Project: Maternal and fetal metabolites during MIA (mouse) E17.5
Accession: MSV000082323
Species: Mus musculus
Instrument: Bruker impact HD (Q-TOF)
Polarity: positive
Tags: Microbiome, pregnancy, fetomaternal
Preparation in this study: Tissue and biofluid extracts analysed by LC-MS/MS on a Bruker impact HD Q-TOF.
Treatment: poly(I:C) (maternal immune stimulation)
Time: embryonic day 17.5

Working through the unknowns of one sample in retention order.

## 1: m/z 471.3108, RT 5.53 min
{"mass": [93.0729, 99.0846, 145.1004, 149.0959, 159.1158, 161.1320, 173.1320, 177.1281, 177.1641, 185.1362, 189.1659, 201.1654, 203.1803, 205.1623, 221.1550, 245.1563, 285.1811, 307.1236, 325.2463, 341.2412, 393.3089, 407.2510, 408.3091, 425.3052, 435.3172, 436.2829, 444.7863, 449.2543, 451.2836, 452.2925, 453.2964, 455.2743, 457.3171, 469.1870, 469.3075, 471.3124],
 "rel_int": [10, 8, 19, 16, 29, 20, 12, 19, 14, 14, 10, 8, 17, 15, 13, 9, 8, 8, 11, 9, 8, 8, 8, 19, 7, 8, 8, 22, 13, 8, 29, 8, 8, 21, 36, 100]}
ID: Tentative composition C29H43O5+.

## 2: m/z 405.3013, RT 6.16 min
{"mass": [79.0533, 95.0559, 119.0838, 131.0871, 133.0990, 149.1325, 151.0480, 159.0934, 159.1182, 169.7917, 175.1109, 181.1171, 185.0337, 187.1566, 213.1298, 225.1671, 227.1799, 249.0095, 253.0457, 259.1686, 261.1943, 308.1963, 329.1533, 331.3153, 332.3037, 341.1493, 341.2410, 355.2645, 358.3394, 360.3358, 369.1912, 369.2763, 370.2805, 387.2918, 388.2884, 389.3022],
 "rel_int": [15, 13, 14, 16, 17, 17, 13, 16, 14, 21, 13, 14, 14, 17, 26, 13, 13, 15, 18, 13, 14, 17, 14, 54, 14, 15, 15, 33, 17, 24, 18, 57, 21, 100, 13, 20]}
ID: Tentative composition C25H41O4+.

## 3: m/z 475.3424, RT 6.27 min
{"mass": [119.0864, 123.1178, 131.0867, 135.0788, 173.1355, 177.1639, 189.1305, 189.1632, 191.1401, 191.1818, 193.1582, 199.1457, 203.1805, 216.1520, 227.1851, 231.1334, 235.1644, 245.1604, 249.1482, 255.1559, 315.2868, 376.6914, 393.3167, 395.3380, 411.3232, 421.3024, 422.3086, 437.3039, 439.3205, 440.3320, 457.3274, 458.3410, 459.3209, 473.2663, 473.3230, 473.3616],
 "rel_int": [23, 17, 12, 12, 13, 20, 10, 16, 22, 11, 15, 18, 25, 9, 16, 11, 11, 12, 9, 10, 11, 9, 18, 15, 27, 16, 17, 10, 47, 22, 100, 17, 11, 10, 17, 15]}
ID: Ion formula C29H47O5+; adduct and structure open.

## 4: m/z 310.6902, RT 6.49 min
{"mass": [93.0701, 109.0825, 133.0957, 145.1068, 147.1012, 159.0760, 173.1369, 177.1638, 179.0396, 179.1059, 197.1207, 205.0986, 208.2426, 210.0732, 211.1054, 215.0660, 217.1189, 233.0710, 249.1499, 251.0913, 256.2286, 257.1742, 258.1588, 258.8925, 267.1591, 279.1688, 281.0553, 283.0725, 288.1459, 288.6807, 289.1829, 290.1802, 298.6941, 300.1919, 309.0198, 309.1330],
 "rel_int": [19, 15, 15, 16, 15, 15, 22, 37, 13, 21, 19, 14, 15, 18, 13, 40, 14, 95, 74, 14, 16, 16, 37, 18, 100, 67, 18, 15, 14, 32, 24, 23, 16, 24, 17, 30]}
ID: Fragments with one fitting formula: 93.0701 C7H9+.

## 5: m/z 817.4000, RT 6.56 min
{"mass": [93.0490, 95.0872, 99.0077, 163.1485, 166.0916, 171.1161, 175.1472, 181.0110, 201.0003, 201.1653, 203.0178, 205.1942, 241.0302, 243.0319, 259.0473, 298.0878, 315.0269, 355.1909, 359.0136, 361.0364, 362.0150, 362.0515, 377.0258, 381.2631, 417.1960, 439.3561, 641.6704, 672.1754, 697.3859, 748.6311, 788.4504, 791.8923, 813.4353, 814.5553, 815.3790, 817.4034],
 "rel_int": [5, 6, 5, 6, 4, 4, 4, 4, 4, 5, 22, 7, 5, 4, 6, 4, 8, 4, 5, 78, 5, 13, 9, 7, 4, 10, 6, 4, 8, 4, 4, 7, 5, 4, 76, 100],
 "ann": ["", "", "C4H3O3+", "C12H19+", "", "C13H15+", "", "C6H6NaO5+", "C5H6NaO7+", "C15H21+", "", "", "", "", "C10H11O8+", "", "", "", "", "", "", "", "", "", "C16H33O12+", "", "", "", "C36H57O13+ (loss of C5H5NaO2)", "", "", "", "", "", "", "C41H62NaO15+ precursor"]}
ID: Tentatively Betavulgaroside IV, CC1(C)CCC2(C(=O)O)CCC3(C)C(=CCC4C5(C)CCC(OC6OC(C(=O)O)C(O)C(OC(OCC(=O)O)C(O)C(=O)O)C6O)C(C)(C)C5CCC43C)C2C1 or a related isomer (C41H62O15, [M+Na]+). This ion alone may not settle the call.

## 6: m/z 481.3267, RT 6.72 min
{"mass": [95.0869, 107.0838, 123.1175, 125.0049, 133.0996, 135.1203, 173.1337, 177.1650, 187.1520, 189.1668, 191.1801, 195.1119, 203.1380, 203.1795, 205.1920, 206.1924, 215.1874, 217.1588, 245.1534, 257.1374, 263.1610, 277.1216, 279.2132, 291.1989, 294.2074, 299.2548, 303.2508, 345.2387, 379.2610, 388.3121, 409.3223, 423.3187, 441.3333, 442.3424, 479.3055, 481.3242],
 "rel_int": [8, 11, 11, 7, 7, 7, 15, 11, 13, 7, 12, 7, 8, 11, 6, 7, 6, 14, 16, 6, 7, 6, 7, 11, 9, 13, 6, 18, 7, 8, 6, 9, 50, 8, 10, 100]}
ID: Fragments with one fitting formula: 173.1337 C13H17+, 123.1175 C9H15+, 95.0869 C7H11+.

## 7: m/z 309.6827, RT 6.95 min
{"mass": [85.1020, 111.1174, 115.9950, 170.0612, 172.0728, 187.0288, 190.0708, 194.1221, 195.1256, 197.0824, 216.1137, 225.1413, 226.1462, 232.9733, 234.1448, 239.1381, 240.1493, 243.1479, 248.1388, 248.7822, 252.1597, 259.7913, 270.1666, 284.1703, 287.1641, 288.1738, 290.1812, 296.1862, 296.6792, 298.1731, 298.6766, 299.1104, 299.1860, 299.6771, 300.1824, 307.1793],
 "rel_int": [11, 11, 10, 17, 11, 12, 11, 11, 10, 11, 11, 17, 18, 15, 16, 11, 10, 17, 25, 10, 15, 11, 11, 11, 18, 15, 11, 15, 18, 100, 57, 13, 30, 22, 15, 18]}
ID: Fragments with one fitting formula: 85.1020 C6H13+.

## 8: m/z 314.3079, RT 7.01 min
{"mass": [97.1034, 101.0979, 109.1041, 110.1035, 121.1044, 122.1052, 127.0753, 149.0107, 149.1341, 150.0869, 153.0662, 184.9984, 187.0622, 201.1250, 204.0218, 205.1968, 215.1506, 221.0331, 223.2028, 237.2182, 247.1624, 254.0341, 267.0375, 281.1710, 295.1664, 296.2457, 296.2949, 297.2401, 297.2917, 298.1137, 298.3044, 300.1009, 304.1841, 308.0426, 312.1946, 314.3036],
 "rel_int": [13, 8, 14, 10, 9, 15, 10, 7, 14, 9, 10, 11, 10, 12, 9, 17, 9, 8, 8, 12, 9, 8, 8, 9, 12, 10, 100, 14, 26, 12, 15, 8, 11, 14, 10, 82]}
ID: Tentative composition C19H40NO2+. This scan alone may not settle the call.

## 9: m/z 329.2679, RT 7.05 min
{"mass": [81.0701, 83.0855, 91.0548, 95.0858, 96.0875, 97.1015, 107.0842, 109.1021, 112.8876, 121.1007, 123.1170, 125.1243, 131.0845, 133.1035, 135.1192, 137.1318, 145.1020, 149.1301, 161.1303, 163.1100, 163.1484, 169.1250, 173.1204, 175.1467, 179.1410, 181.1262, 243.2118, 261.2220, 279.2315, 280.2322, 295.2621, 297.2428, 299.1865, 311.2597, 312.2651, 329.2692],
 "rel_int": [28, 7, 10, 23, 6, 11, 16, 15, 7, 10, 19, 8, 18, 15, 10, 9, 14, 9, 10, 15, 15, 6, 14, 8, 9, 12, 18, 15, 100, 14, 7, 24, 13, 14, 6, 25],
 "ann": ["C6H9+", "C6H11+", "C7H7+", "C7H11+", "", "C7H13+", "", "C8H13+", "", "C9H13+", "C9H15+", "", "C10H11+ (loss of C9H26O4)", "", "", "C10H17+ (loss of C9H20O4)", "C11H13+ (loss of C8H24O4)", "", "", "", "C12H19+ (loss of C7H18O4)", "", "", "", "", "", "C18H27+ (loss of CH10O4)", "C18H29O+ (loss of CH8O3)", "C18H31O2+ (loss of CH6O2)", "", "", "C18H33O3+ (loss of CH4O)", "", "C19H35O3+ (loss of H2O)", "", "C19H37O4+ precursor"]}
ID: C19H37O4+; most likely C19H36O4 as [M+H]+. No structure assigned.

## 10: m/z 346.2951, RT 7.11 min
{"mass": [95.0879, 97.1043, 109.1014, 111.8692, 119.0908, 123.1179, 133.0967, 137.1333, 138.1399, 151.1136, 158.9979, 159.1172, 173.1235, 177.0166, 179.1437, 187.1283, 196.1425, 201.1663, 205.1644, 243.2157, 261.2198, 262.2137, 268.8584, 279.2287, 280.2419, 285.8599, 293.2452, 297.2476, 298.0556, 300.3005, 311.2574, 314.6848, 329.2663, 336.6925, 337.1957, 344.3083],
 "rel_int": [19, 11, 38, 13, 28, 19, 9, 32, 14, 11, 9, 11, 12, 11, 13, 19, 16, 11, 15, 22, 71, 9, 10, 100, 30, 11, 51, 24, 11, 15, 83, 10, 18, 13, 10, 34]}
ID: Tentative composition C19H40NO4+. This ion alone may not settle the call.

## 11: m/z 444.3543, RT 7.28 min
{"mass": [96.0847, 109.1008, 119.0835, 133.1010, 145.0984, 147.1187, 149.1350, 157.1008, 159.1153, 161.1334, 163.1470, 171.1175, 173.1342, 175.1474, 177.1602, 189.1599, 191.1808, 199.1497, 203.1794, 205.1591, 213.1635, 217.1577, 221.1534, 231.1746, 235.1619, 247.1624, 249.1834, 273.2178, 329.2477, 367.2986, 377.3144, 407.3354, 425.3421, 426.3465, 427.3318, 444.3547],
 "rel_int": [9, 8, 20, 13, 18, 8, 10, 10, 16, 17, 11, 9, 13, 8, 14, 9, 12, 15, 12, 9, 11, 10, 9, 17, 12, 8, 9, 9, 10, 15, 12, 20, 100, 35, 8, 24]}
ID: Tentative composition C29H47O3+. What was isolated is the M+1 isotope of that ion.

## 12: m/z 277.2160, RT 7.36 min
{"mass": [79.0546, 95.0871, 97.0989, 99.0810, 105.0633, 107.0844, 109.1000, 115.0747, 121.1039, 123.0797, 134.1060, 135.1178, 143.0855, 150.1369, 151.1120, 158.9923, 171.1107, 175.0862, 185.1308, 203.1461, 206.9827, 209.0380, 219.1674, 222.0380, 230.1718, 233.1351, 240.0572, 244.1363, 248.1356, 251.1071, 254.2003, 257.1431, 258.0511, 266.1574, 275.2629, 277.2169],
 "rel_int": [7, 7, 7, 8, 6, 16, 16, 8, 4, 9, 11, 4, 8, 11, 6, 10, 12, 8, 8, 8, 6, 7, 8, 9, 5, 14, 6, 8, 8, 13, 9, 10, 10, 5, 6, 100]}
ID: Tentative composition C18H29O2+.

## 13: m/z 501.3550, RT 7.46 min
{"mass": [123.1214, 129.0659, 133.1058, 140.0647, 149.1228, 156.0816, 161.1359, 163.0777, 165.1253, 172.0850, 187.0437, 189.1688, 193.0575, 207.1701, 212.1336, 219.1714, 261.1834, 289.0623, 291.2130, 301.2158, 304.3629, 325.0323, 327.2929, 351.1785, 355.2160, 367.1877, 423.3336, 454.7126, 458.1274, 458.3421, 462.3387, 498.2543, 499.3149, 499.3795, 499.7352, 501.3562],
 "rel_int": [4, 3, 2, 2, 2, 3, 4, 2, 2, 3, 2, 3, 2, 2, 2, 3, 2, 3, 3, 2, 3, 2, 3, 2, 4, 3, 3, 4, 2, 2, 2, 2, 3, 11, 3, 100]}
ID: Fragments with one fitting formula: 156.0816 C11H10N+.

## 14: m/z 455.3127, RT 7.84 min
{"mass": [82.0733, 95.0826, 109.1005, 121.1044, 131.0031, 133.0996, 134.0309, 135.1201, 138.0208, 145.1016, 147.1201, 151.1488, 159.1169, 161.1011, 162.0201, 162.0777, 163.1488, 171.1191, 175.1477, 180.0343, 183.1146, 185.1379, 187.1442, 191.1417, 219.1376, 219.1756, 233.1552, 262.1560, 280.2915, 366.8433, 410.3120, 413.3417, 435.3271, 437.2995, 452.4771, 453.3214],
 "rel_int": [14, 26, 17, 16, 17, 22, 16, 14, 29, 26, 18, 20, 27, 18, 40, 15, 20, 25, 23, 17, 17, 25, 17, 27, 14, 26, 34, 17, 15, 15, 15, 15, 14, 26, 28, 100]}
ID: Tentative composition C29H43O4+. This scan alone may not settle the call. Much of the strong signal is not assigned to this ion.

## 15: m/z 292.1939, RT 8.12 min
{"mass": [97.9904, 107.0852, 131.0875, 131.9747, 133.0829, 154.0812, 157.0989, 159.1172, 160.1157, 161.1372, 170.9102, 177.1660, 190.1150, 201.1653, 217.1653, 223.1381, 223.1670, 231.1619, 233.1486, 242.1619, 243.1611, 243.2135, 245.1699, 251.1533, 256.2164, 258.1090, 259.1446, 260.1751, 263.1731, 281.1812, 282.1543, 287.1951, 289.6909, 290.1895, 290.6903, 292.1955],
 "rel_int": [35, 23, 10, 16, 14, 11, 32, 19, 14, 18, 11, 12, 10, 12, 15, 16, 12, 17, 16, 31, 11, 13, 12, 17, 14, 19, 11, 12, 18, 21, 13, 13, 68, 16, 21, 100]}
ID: Mass differences fit HCl to 256.2164.

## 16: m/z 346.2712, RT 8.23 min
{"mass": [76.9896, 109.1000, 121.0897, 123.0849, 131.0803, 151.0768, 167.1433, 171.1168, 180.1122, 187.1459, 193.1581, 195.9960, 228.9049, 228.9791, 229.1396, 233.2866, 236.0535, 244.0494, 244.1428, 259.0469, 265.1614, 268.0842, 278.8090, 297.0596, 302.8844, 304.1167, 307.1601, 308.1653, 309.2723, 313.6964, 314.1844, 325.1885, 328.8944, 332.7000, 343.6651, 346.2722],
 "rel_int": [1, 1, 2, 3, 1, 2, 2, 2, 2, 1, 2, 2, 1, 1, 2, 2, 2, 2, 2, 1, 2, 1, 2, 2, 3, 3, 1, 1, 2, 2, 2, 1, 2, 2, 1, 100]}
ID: Ion formula C20H37NNaO2+; adduct and structure open. This ion alone may not settle the call.
